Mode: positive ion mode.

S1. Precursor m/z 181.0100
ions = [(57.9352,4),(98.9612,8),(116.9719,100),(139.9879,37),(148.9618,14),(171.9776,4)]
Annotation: Likely inorganic or metal-containing ion. Elutes at 7.7 min.

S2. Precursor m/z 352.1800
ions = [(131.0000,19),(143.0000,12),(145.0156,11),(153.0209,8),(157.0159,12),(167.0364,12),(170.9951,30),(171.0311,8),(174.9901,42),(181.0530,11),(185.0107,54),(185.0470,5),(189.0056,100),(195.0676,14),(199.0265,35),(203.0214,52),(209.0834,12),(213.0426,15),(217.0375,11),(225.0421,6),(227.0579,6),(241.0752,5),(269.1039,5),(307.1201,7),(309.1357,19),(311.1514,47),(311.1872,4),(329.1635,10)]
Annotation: Likely metal adduct ion. Elutes at 7.7 min.

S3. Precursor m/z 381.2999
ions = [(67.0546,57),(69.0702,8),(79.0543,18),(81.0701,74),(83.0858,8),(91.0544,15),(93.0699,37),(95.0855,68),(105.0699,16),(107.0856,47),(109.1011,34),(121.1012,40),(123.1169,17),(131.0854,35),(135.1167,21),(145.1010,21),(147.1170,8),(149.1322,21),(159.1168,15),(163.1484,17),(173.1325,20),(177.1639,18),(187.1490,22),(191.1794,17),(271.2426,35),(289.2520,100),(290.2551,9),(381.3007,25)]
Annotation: Likely formula C23H40O4 ([M+H]+, ion C23H41O4+). Likely class: Glycerolipids. Elutes at 7.7 min.
Fragment ions: 381.3007: C23H41O4+ (precursor); 289.2520: C20H33O+ (loss of C3H8O3); 271.2426: C20H31+; 191.1794: C14H23+; 187.1490: C14H19+; 177.1639: C13H21+; 173.1325: C13H17+; 163.1484: C12H19+; 159.1168: C12H15+; 149.1322: C11H17+; 147.1170: C11H15+; 145.1010: C11H13+; 135.1167: C10H15+; 131.0854: C10H11+; 123.1169: C9H15+; 121.1012: C9H13+; 109.1011: C8H13+; 107.0856: C8H11+; 105.0699: C8H9+; 95.0855: C7H11+; 93.0699: C7H9+; 91.0544: C7H7+; 83.0858: C6H11+; 81.0701: C6H9+; 79.0543: C6H7+; 69.0702: C5H9+; 67.0546: C5H7+

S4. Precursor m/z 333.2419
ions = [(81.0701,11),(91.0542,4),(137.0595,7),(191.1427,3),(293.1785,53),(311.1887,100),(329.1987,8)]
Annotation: Composition C21H33O3+; not identified further. This scan alone may not settle the call. Some main peaks are unassigned, so the spectrum may be mixed. Elutes at 7.7 min.

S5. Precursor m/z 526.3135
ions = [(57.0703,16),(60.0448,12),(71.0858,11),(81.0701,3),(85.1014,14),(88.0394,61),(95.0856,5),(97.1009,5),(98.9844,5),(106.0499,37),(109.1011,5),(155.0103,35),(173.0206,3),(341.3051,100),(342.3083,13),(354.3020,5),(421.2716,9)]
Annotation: A weak lead: LPS 18:0, C24H48NO9P, [M+H]+. Elutes at 7.7 min.
Fragment ions: 421.2716: C21H42O6P+; 341.3051: C21H41O3+; 155.0103: C3H8O5P+; 109.1011: C8H13+; 106.0499: C3H8NO3+; 98.9844: H4O4P+; 97.1009: C7H13+; 95.0856: C7H11+; 88.0394: C3H6NO2+; 85.1014: C6H13+; 71.0858: C5H11+; 60.0448: C2H6NO+; 57.0703: C4H9+

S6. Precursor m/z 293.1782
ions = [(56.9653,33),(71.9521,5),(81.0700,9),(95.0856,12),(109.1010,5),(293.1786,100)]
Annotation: Likely inorganic or metal-containing ion. This scan alone may not settle the call. Elutes at 7.7 min.

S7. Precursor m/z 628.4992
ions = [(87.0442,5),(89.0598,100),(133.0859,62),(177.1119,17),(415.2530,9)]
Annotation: Tentatively CCCCCCCCCCCCCCOCCOCCOCCOCCOCCOCCOCCOCCOCCO or a related isomer (C32H66O10, [M+NH4]+). Likely class: Organooxygen compounds. Elutes at 7.7 min.
Fragment ions: 415.2530: C18H39O10+; 177.1119: C8H17O4+; 133.0859: C6H13O3+; 89.0598: C4H9O2+; 87.0442: C4H7O2+
Chance of each structure for C32H66O10 [M+NH4]+: CCCCCCCCCCCCCCOCCOCCOCCOCCOCCOCCOCCOCCOCCO, p=0.66; none of these, p=0.34

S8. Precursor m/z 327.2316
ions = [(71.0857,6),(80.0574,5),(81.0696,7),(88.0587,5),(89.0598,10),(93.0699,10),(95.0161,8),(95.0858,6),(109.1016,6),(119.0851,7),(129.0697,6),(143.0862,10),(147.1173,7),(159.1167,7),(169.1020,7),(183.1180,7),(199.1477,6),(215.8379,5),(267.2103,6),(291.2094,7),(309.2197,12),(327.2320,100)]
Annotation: Composition C22H31O2+; not identified further. May be an in-source fragment. Elutes at 7.7 min.
Fragment ions: 327.2320: C22H31O2+ (precursor); 267.2103: C20H27+ (loss of C2H4O2); 199.1477: C15H19+; 169.1020: C13H13+; 159.1167: C12H15+; 147.1173: C11H15+; 143.0862: C11H11+; 129.0697: C10H9+; 119.0851: C9H11+; 109.1016: C8H13+; 95.0858: C7H11+; 93.0699: C7H9+; 81.0696: C6H9+; 71.0857: C5H11+

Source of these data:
Species: Mus musculus
MS platform: Q Exactive
Preparation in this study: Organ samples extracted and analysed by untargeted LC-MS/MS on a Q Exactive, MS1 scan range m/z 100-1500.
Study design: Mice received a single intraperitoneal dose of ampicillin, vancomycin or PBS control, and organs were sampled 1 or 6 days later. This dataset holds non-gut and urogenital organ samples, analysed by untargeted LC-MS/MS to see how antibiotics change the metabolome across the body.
Run details: sex: female
Project: ABX 3D Mouse Plates 22-28
